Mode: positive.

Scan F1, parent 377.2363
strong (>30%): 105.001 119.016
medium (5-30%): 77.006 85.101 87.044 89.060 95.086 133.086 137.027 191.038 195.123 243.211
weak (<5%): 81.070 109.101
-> Likely formula C19H36O5S ([M+H]+, ion C19H37O5S+). Class: Carboxylic acids and derivatives. Eluted at 10.8 min.

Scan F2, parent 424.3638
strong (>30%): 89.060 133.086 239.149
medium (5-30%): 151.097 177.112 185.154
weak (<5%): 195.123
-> Likely Laureth-5, CCCCCCCCCCCCOCCOCCOCCOCCOCCO or a close isomer (C22H46O6, [M+NH4]+). Eluted at 10.8 min.
Possible structures for C22H46O6 [M+NH4]+ (probability): 0.80 Laureth-5, CCCCCCCCCCCCOCCOCCOCCOCCOCCO | 0.20 none of these

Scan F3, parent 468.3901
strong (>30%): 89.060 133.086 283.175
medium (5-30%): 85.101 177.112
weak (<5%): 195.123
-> Likely formula C24H50O7 ([M+NH4]+, ion C24H54NO7+). Eluted at 10.8 min.
Possible structures for C24H50O7 [M+NH4]+ (probability): 0.38 Hexaethylene glycol monododecyl ether, CCCCCCCCCCCCOCCOCCOCCOCCOCCOCCO | 0.05 CCCCCCCCCCC(C)OCCOCCOCCOCCOCCOCCO (in silico) | 0.57 none of these

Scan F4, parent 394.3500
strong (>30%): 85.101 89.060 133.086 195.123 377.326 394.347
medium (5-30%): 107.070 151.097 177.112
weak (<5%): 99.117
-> Fragments with one fitting formula: 133.086 C6H13O3+, 89.060 C4H9O2+, 85.101 C6H13+. Often a marker: 133.086 (polyethylene glycol unit), 89.060 (polyethylene glycol unit); isomers are possible. Eluted at 10.8 min.

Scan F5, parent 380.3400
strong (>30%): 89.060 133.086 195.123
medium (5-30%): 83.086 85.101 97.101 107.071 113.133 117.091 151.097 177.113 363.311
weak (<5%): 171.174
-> Fragments with one fitting formula: 133.086 C6H13O3+, 117.091 C6H13O2+, 89.060 C4H9O2+. Often a marker: 133.086 (polyethylene glycol unit), 89.060 (polyethylene glycol unit); isomers are possible. Eluted at 10.9 min.

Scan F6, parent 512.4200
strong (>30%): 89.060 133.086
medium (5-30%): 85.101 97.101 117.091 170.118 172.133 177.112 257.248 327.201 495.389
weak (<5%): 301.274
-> Fragments with one fitting formula: 133.086 C6H13O3+, 89.060 C4H9O2+, 85.101 C6H13+. Often a marker: 133.086 (polyethylene glycol unit), 89.060 (polyethylene glycol unit); isomers are possible. Eluted at 10.9 min.

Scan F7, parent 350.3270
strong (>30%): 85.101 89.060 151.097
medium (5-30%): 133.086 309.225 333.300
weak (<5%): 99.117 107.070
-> Neutral losses: NH3 to 333.300. [M+NH4]+ of C19H40O4; a weak lead is 2-[2-(2-tridecoxyethoxy)ethoxy]ethanol, CCCCCCCCCCCCCOCCOCCOCCO or something close to it. Eluted at 10.9 min.
Possible structures for C19H40O4 [M+NH4]+ (probability): 0.57 2-[2-(2-tridecoxyethoxy)ethoxy]ethanol, CCCCCCCCCCCCCOCCOCCOCCO | 0.43 none of these

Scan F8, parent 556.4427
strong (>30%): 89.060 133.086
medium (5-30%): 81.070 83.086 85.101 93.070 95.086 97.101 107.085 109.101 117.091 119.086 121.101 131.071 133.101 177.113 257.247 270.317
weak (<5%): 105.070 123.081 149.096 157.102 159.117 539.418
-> [M+NH4]+ of C28H58O9; a weak lead is Octaethylene glycol monododecyl ether, CCCCCCCCCCCCOCCOCCOCCOCCOCCOCCOCCOCCO or something close to it. Eluted at 10.9 min.
Possible structures for C28H58O9 [M+NH4]+ (probability): 0.67 Octaethylene glycol monododecyl ether, CCCCCCCCCCCCOCCOCCOCCOCCOCCOCCOCCOCCO | 0.33 none of these

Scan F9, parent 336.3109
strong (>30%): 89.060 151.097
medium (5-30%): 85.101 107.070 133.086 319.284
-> Neutral losses: NH3 to 319.284. Likely Triethylene Glycol Monododecyl Ether, CCCCCCCCCCCCOCCOCCOCCO or a close isomer (C18H38O4, [M+NH4]+). Eluted at 10.9 min.
Possible structures for C18H38O4 [M+NH4]+ (probability): 0.72 Triethylene Glycol Monododecyl Ether, CCCCCCCCCCCCOCCOCCOCCO | 0.06 2-[2-[2-(10-methylundecoxy)ethoxy]ethoxy]ethanol, CC(C)CCCCCCCCCOCCOCCOCCO | 0.05 2-[2-[2-(3-methylundecoxy)ethoxy]ethoxy]ethanol, CCCCCCCCC(C)CCOCCOCCOCCO | 0.04 2-[2-[2-(9-methylundecoxy)ethoxy]ethoxy]ethanol, CCC(C)CCCCCCCCOCCOCCOCCO | 0.03 2-[2-[2-(5-methylundecoxy)ethoxy]ethoxy]ethanol, CCCCCCC(C)CCCCOCCOCCOCCO | 0.10 none of these

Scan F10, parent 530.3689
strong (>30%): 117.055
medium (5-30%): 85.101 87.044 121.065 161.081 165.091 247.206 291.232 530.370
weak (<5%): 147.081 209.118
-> [M+NH4]+ of C28H48O8; a weak lead is CCCCCCCCCc1ccc(OCCOCCOCCOCCOCCOCC(=O)OC)cc1 or something close to it. Eluted at 10.9 min.
Possible structures for C28H48O8 [M+NH4]+ (probability): 0.27 CCCCCCCCCc1ccc(OCCOCCOCCOCCOCCOCC(=O)OC)cc1 | 0.09 CCCCCCC(C)(C)c1ccc(OCCOCCOCCOCCOCCOCC(=O)OC)cc1 (in silico) | 0.64 none of these

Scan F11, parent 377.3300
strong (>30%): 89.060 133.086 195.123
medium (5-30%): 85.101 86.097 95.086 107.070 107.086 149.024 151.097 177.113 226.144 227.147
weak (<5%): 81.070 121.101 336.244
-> Fragments with one fitting formula: 133.086 C6H13O3+, 89.060 C4H9O2+, 85.101 C6H13+. Often a marker: 133.086 (polyethylene glycol unit), 89.060 (polyethylene glycol unit); isomers are possible. Eluted at 10.9 min.

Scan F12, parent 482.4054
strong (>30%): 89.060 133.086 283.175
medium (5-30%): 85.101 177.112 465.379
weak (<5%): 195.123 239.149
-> Neutral losses: NH3 to 465.379. Likely formula C25H52O7 ([M+NH4]+, ion C25H56NO7+). Class: Organooxygen compounds. Eluted at 11.0 min.
Possible structures for C25H52O7 [M+NH4]+ (probability): 0.27 CCCCCCCCCCCCCOCCOCCOCCOCCOCCOCCO | 0.08 CCCCCCCCCCCC(C)OCCOCCOCCOCCOCCOCCO (in silico) | 0.65 none of these

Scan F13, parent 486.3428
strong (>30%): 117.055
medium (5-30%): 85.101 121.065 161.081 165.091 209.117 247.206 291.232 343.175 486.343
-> [M+NH4]+ of C26H44O7; a weak lead is CCCCCCCCCc1ccc(OCCOCCOCCOCCOCC(=O)OC)cc1 or something close to it. Eluted at 11.0 min.

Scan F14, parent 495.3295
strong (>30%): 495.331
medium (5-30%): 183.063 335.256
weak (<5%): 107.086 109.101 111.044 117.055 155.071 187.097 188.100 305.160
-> Ion formula probably C26H48NaO7+. This scan alone may not settle the call. Eluted at 11.0 min.

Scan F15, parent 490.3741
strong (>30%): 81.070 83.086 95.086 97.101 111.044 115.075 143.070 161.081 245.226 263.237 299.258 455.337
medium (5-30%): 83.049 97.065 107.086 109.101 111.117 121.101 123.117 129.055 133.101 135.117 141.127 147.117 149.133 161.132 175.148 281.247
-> Neutral losses: H2O + NH3 to 455.337. [M+NH4]+ of C26H48O7; a weak lead is CCCCCCCCC(O)C(CCCCCCCC(=O)OCC)OC(=O)CCCCC(=O)O or something close to it. Eluted at 11.0 min.

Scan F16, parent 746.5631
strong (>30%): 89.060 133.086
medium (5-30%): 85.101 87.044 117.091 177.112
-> [M+NH4]+ of C37H76O13; a weak lead is CCCCCCCCCCCCCOCCOCCOCCOCCOCCOCCOCCOCCOCCOCCOCCOCCO or something close to it. Eluted at 11.0 min.
Possible structures for C37H76O13 [M+NH4]+ (probability): 0.37 CCCCCCCCCCCCCOCCOCCOCCOCCOCCOCCOCCOCCOCCOCCOCCOCCO | 0.04 CC(C)CCCCCCCCCCOCCOCCOCCOCCOCCOCCOCCOCCOCCOCCOCCOCCO | 0.59 none of these

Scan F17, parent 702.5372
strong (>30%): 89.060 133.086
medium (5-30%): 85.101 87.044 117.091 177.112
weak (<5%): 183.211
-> Likely formula C35H72O12 ([M+NH4]+, ion C35H76NO12+). Eluted at 11.0 min.
Possible structures for C35H72O12 [M+NH4]+ (probability): 0.47 CCCCCCCCCCCCCOCCOCCOCCOCCOCCOCCOCCOCCOCCOCCOCCO | 0.04 CC(C)CCCCCCCCCCOCCOCCOCCOCCOCCOCCOCCOCCOCCOCCOCCO | 0.49 none of these

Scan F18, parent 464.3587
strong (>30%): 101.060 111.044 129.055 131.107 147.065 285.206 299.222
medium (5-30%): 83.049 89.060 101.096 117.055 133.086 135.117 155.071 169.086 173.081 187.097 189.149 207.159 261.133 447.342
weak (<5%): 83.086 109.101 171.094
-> Likely formula C24H46O7 ([M+NH4]+, ion C24H50NO7+). Eluted at 11.1 min.

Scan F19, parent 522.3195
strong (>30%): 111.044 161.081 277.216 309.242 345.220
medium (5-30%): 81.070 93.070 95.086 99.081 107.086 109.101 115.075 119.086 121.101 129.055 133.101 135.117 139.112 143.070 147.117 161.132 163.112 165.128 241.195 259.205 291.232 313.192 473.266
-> Fragments with one fitting formula: 161.081 C7H13O4+, 143.070 C7H11O3+, 111.044 C6H7O2+. Tentative formulas, best first: C25H49NO8P+ (100% of fragment height); C27H44N3O7+ (94% of fragment height). Eluted at 11.1 min.

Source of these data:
Source given for the study: environmental samples
Acquired on: Q Exactive
Material: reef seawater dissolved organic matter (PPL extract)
Extract: solid-phase extraction (PPL)
Setting: coral reef, Moorea
Data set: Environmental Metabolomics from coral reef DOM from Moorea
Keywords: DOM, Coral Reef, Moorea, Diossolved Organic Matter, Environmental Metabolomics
